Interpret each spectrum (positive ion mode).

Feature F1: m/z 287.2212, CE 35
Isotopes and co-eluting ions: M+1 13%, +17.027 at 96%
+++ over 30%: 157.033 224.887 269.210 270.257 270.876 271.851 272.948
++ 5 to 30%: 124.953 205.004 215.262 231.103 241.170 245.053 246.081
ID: Tentative composition C16H31O4+. Much of the strong signal is not assigned to this ion. RT = 1508 s

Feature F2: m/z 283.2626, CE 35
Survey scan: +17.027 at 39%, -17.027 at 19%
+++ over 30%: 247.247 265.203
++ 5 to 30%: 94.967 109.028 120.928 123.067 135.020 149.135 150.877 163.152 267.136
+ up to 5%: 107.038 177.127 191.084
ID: Tentative composition C18H35O2+. Much of the strong signal is not assigned to this ion. RT = 1510 s

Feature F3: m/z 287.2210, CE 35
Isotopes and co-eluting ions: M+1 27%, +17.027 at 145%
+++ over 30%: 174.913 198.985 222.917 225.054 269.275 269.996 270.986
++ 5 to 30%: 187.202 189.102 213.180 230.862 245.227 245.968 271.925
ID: Tentative composition C16H31O4+. A better scan would help confirm this. Much of the strong signal is not assigned to this ion. RT = 1512 s

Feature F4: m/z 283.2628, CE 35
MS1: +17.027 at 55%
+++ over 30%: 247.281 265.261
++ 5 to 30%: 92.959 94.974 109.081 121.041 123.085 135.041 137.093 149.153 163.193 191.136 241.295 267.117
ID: Tentative composition C18H35O2+. Much of the strong signal is not assigned to this ion. RT = 1513 s

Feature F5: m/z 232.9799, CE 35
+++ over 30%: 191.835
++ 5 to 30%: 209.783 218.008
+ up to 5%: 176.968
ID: Reads as inorganic or metal-containing ion. Estimated probability 0.80. RT = 1515 s

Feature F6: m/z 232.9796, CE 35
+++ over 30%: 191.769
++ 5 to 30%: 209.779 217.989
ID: Reads as inorganic or metal-containing ion. Estimated probability 0.65. RT = 1517 s

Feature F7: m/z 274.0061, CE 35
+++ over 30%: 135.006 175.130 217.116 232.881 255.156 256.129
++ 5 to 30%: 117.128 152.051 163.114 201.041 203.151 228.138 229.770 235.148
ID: No confident match or formula. RT = 1519 s

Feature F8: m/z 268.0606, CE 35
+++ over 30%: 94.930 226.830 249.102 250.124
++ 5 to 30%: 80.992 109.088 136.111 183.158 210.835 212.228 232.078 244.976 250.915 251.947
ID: Unknown. RT = 1533 s

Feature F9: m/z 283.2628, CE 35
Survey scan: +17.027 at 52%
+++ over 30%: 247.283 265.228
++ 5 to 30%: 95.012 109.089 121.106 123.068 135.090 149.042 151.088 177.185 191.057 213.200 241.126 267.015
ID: Tentative composition C18H35O2+. Much of the strong signal is not assigned to this ion. RT = 1537 s

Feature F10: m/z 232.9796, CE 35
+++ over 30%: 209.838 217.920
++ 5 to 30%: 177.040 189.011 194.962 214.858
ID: Reads as inorganic or metal-containing ion. Estimated probability 0.65. RT = 1540 s

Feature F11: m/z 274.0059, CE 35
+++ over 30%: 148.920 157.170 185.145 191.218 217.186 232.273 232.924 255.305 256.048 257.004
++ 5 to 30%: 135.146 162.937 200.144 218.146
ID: No annotation. RT = 1544 s

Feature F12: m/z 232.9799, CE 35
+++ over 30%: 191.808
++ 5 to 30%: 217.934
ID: Reads as inorganic or metal-containing ion. A better scan would help confirm this. Estimated probability 0.78. RT = 1545 s

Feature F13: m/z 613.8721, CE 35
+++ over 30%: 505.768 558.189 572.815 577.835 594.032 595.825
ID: Reads as inorganic or metal-containing ion. Estimated probability 0.65. The spectrum may be mixed. RT = 1547 s

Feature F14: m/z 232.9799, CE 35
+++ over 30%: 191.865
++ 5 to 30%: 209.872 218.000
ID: Reads as inorganic or metal-containing ion. A better scan would help confirm this. Estimated probability 0.78. RT = 1564 s

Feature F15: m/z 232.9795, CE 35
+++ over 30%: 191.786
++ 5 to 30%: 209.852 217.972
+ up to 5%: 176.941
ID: Reads as inorganic or metal-containing ion. Estimated probability 0.80. RT = 1569 s

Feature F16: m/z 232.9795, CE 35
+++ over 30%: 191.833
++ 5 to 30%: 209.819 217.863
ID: Reads as inorganic or metal-containing ion. A better scan would help confirm this. Estimated probability 0.78. RT = 1592 s

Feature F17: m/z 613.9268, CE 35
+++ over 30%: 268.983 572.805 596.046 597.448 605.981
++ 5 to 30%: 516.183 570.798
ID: Reads as inorganic or metal-containing ion. Estimated probability 0.65. The spectrum may be mixed. RT = 1593 s

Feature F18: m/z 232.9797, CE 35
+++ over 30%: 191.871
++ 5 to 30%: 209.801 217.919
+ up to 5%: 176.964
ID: Reads as inorganic or metal-containing ion. A better scan would help confirm this. Estimated probability 0.78. RT = 1594 s

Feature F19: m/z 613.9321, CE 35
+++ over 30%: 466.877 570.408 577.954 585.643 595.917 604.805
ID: Reads as inorganic or metal-containing ion. Estimated probability 0.65. The spectrum may be mixed. RT = 1597 s

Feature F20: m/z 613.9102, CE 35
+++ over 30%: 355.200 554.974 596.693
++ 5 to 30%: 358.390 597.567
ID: Reads as inorganic or metal-containing ion. Estimated probability 0.65. RT = 1603 s

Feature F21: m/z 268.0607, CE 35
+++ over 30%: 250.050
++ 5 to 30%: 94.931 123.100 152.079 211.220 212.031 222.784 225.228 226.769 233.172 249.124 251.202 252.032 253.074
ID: Ranked ion formulas (unconfirmed): C15H10NO4+ (13% of fragment height). Losses from the precursor: H2O to 250.050. RT = 1607 s

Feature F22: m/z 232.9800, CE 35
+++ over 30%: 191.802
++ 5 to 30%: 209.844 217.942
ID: Reads as inorganic or metal-containing ion. Estimated probability 0.80. RT = 1614 s

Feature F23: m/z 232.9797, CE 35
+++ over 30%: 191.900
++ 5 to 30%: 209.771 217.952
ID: Reads as inorganic or metal-containing ion. Estimated probability 0.80. RT = 1616 s

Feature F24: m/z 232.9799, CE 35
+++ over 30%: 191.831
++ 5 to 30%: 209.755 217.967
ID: Reads as inorganic or metal-containing ion. Estimated probability 0.80. RT = 1619 s

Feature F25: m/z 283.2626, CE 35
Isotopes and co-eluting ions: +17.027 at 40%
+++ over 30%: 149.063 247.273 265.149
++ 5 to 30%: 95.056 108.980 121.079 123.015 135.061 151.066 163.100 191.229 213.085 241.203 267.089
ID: Tentative composition C18H35O2+. A better scan would help confirm this. Much of the strong signal is not assigned to this ion. RT = 1637 s

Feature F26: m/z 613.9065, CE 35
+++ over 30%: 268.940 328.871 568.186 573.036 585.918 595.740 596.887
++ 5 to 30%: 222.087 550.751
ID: Reads as inorganic or metal-containing ion. Estimated probability 0.65. The spectrum may be mixed. RT = 1638 s

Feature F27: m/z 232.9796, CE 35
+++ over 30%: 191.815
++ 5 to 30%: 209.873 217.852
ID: Reads as inorganic or metal-containing ion. Estimated probability 0.65. RT = 1639 s

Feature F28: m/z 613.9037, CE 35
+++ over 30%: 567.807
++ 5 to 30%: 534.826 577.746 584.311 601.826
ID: Reads as inorganic or metal-containing ion. Estimated probability 0.65. RT = 1639 s

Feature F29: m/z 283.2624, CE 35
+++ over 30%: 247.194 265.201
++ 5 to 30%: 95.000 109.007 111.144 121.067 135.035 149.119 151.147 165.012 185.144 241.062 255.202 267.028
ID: Tentative composition C18H35O2+. A better scan would help confirm this. Much of the strong signal is not assigned to this ion. RT = 1641 s

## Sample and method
Acquired on: LTQ-FT (Thermo Fisher Scientific)
This injection: blank or medium control
Study: LC-MS analysis of parsley
